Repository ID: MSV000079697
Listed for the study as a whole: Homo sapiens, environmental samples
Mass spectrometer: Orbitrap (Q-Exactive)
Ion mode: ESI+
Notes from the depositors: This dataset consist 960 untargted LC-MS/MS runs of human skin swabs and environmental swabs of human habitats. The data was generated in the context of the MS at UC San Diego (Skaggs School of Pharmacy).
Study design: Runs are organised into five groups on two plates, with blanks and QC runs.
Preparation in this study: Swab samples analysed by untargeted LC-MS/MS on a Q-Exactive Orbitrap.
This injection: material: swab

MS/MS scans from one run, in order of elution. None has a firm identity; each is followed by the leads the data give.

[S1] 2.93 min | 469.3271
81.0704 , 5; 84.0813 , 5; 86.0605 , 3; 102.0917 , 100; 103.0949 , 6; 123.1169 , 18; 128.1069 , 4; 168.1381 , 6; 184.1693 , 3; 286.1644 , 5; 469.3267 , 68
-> Best ion formula, uncertain: C25H45N2O6+.
Annotated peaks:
- m/z 469.3267 C25H45N2O6+ precursor
- m/z 168.1381 C10H18NO+
- m/z 128.1069 C7H14NO+
- m/z 102.0917 C5H12NO+
- m/z 84.0813 C5H10N+
- m/z 81.0704 C6H9+

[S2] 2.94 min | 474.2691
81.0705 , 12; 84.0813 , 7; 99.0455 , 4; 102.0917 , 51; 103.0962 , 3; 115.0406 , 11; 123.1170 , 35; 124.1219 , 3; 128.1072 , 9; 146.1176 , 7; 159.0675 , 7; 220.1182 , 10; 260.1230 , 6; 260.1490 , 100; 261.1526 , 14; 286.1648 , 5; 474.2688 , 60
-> The ion is C23H40NO9+. A better scan would help confirm this.

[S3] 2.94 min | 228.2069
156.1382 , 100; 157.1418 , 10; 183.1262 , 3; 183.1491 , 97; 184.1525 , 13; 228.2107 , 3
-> Best ion formula, uncertain: C12H26N3O+. A better scan would help confirm this.
Annotated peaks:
- m/z 228.2107 C12H26N3O+ precursor
- m/z 183.1491 C10H19N2O+ (C2H7N lost)
- m/z 156.1382 C9H18NO+ (C3H8N2 lost)

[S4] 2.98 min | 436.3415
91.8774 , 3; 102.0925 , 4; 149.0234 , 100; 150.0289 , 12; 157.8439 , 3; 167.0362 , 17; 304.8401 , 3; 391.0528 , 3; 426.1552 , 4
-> The ion is C26H46NO4+. A better scan would help confirm this.
Annotated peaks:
- m/z 149.0234 C8H5O3+
Ranked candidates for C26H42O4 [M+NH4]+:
- Dinonyl phthalate, CCCCCCCCCOC(=O)c1ccccc1C(=O)OCCCCCCCCC (0.23)
- 2-octadecoxycarbonylbenzoic acid, CCCCCCCCCCCCCCCCCCOC(=O)c1ccccc1C(=O)O (0.06)
- 2-(16-methylheptadecan-7-yloxycarbonyl)benzoic acid, CCCCCCC(CCCCCCCCC(C)C)OC(=O)c1ccccc1C(=O)O (0.05)
- Octyl decyl phthalate, CCCCCCCCCCOC(=O)c1ccccc1C(=O)OCCCCCCCC (0.04)
- 2-(11-methylheptadecoxycarbonyl)benzoic acid, CCCCCCC(C)CCCCCCCCCCOC(=O)c1ccccc1C(=O)O (0.03)
- something else (0.59)

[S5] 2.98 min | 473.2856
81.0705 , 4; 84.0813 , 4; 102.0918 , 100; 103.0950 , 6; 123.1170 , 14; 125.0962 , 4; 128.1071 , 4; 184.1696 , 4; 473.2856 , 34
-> Best ion formula, uncertain: C23H41N2O8+.
Annotated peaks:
- m/z 473.2856 C23H41N2O8+ precursor
- m/z 184.1696 C11H22NO+
- m/z 128.1071 C7H14NO+
- m/z 102.0918 C5H12NO+
- m/z 84.0813 C5H10N+
- m/z 81.0705 C6H9+

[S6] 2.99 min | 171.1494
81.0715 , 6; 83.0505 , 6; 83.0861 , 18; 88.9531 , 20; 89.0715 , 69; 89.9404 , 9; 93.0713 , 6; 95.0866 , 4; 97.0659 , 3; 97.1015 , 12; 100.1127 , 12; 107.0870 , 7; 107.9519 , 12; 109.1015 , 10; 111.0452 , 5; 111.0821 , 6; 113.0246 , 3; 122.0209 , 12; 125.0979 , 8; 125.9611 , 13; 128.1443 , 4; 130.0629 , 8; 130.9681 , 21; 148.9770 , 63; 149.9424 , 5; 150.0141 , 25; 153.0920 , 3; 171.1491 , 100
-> Best ion formula, uncertain: C9H19N2O+.

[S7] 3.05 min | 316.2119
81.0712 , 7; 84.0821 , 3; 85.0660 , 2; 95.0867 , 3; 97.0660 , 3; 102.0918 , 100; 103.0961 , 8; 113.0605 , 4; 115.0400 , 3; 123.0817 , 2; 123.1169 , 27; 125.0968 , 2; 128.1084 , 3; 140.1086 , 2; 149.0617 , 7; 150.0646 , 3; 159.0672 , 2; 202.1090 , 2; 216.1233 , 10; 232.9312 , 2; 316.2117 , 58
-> C16H30NO5+; most likely C16H29NO5 as [M+H]+. No structure assigned.
Annotated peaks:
- m/z 316.2117 C16H30NO5+ precursor
- m/z 216.1233 C10H18NO4+
- m/z 102.0918 C5H12NO+
Ranked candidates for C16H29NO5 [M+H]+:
- COC(=O)CCC(=O)OCCN1C(C)(C)CC(O)CC1(C)C (0.11)
- CC1(C)CC(OC(=O)CCCC(=O)O)CC(C)(C)N1CCO (in silico) (0.03)
- COC(=O)CCC(=O)OC1CC(C)(C)N(CCO)C(C)(C)C1 (in silico) (0.03)
- something else (0.83)

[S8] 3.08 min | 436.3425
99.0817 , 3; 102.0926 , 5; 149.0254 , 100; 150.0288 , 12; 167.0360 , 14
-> The ion is C26H46NO4+. A better scan would help confirm this.

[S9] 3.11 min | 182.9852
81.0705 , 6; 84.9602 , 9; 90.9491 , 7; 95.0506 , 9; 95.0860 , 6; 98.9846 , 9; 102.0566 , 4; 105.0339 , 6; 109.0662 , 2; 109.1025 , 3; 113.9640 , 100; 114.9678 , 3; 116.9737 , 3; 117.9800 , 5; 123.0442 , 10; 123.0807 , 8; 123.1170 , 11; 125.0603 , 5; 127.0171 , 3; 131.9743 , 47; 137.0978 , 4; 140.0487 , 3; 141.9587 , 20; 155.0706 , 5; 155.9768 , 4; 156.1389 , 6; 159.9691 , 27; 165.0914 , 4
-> Probably not a sample metabolite as such: iron adduct ion, FeC5H7N2O2+. A better scan would help confirm this.

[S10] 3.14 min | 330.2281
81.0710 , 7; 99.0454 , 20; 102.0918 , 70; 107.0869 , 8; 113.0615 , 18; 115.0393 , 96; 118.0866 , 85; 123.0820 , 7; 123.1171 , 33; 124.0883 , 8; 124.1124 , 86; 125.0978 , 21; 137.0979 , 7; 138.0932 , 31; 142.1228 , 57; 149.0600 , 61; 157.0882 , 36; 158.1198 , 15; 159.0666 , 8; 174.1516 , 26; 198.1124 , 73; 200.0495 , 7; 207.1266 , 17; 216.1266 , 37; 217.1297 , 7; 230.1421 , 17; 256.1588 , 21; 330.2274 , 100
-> Best ion formula, uncertain: C17H32NO5+. A better scan would help confirm this.
Annotated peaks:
- m/z 330.2274 C17H32NO5+ precursor
- m/z 198.1124 C10H16NO3+
- m/z 159.0666 C7H11O4+
- m/z 157.0882 C11H11N+•
- m/z 149.0600 C9H9O2+
- m/z 142.1228 C8H16NO+
- m/z 124.1124 C8H14N+
- m/z 118.0866 C5H12NO2+
- m/z 115.0393 C5H7O3+
- m/z 107.0869 C8H11+
- m/z 102.0918 C5H12NO+
- m/z 99.0454 C5H7O2+
- m/z 81.0710 C6H9+

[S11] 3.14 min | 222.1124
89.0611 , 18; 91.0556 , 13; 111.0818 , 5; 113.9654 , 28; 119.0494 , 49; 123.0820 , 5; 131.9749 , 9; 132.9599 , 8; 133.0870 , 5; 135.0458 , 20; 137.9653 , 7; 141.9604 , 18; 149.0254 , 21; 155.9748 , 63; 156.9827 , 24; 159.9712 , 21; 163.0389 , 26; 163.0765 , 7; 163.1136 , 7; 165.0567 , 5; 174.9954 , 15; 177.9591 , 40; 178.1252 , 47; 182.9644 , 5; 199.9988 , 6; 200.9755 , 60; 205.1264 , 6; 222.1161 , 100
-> Precursor loses C3H9N to 163.0389. Small ions: 133.0870 C6H13O3+.

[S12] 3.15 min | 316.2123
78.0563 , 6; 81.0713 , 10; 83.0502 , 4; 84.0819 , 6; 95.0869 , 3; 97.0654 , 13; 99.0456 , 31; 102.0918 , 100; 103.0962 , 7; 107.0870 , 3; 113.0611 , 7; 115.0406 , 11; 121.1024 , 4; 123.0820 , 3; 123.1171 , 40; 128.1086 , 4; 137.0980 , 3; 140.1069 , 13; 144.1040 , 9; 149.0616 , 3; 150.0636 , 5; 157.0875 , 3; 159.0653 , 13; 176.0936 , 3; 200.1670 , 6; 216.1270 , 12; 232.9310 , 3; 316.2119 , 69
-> Best ion formula, uncertain: C16H30NO5+.
Annotated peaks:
- m/z 316.2119 C16H30NO5+ precursor
- m/z 159.0653 C7H11O4+
- m/z 113.0611 C6H9O2+
- m/z 97.0654 C6H9O+

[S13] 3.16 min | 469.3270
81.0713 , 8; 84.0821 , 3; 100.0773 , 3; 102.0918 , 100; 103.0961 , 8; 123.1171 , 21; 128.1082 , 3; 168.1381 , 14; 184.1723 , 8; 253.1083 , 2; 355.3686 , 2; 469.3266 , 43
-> Small ions: 102.0918 C5H12NO+. Formula candidates: C25H45N2O6+, score 0.19.

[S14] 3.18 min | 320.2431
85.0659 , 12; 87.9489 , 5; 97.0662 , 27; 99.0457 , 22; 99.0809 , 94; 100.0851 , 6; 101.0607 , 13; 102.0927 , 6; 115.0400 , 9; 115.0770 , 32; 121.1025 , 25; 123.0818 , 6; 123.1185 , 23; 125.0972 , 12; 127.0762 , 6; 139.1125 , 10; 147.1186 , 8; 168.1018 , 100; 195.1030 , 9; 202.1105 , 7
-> Best ion formula, uncertain: C16H34NO5+.
Annotated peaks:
- m/z 168.1018 C9H14NO2+
- m/z 139.1125 C9H15O+
- m/z 127.0762 C7H11O2+
- m/z 125.0972 C8H13O+
- m/z 123.0818 C8H11O+
- m/z 121.1025 C9H13+
- m/z 115.0400 C5H7O3+
- m/z 101.0607 C5H9O2+
- m/z 99.0809 C6H11O+
- m/z 85.0659 C5H9O+

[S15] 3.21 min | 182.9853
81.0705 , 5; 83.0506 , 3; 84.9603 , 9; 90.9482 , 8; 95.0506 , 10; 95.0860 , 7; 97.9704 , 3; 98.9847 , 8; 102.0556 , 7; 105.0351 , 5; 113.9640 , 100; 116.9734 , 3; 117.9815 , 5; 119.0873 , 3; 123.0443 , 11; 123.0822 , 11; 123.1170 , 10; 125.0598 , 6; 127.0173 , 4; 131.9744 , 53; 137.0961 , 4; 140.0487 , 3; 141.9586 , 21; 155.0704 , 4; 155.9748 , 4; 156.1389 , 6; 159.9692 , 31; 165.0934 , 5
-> Probably not a sample metabolite as such: iron adduct ion, FeC5H7N2O2+. A better scan would help confirm this.

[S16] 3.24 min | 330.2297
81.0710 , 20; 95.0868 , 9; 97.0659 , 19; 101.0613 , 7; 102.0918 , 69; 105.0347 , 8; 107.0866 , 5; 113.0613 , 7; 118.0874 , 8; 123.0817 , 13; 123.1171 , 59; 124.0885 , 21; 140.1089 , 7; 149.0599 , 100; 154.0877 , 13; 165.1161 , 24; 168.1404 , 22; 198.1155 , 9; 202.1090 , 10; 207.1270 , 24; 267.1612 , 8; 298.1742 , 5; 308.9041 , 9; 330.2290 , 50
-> Small ions: 118.0874 C5H12NO2+, 107.0866 C8H11+, 102.0918 C5H12NO+, 97.0659 C6H9O+.

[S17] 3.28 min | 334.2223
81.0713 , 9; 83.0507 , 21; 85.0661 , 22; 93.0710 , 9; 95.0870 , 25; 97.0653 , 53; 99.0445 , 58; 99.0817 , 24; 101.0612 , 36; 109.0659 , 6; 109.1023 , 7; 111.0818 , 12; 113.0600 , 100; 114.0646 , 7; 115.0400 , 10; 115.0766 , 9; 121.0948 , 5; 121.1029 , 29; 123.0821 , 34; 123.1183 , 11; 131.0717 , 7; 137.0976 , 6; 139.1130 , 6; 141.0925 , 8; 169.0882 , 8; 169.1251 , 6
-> Best ion formula, uncertain: C16H32NO6+. A better scan would help confirm this.
Annotated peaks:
- m/z 141.0925 C8H13O2+
- m/z 139.1130 C9H15O+
- m/z 137.0976 C9H13O+
- m/z 131.0717 C6H11O3+
- m/z 115.0766 C6H11O2+
- m/z 115.0400 C5H7O3+
- m/z 113.0600 C6H9O2+
- m/z 111.0818 C7H11O+
- m/z 109.1023 C8H13+
- m/z 109.0659 C7H9O+
- m/z 99.0817 C6H11O+
- m/z 99.0445 C5H7O2+
- m/z 97.0653 C6H9O+
- m/z 93.0710 C7H9+
- m/z 85.0661 C5H9O+

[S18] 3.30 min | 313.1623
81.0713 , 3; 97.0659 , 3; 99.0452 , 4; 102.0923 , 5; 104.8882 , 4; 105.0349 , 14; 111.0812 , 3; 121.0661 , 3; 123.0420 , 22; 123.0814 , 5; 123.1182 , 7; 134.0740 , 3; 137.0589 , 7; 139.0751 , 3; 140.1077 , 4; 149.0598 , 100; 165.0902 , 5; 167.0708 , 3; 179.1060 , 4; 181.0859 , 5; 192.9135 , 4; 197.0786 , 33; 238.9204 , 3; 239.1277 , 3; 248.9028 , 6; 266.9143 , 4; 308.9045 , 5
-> Small ions: 123.0814 C8H11O+, 102.0923 C5H12NO+.

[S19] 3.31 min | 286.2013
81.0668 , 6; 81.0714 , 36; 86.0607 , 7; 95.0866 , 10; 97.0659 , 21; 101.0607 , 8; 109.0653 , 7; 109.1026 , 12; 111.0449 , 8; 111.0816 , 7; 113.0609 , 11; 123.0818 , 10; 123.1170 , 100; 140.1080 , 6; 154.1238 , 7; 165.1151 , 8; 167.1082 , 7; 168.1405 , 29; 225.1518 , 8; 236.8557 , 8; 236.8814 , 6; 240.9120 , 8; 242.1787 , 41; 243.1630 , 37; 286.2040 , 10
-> Best ion formula, uncertain: C15H28NO4+.
